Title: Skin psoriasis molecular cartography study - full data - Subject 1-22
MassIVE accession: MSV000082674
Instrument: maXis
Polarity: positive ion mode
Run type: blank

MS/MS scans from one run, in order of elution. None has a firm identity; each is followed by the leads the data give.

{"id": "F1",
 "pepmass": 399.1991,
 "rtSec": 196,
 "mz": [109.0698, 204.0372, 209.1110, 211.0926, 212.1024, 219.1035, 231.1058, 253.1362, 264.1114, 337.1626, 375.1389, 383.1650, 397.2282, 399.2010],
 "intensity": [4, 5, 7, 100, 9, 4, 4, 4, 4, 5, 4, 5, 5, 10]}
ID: Ion formula probably C18H32NaO8+.
Peak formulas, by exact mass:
  m/z 399.2010 precursor
  m/z 383.1650 C17H28NaO8+ (loss of CH4)
  m/z 211.0926 C9H16NaO4+

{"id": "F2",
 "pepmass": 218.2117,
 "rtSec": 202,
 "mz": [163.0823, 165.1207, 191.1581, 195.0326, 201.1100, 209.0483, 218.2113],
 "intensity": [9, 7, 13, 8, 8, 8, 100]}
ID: Ion formula probably C12H28NO2+.

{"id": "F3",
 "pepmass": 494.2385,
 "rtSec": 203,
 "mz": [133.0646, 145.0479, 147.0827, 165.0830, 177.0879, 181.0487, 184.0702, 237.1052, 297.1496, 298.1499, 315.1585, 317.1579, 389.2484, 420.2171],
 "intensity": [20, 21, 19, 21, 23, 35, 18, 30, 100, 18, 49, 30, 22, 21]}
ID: C25H36NO9+; most likely C25H32O9 as [M+NH4]+. No structure assigned.
Peak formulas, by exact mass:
  m/z 420.2171 C23H32O7+•
  m/z 317.1579 C15H25O7+
  m/z 315.1585 C19H23O4+
  m/z 298.1499 C11H24NO8+
  m/z 297.1496 C19H21O3+
  m/z 181.0487 C9H9O4+
  m/z 133.0646 C9H9O+
Possible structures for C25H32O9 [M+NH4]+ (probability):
  O=C(CCc1ccc(O)cc1)CC(CCc1ccc(O)cc1)OC1OC(CO)C(O)C(O)C1O: 0.36
  O=C(CCc1ccc(O)cc1)CC(CCc1ccc(O)c(O)c1)COC1OCC(O)C(O)C1O: 0.03
  not listed: 0.61
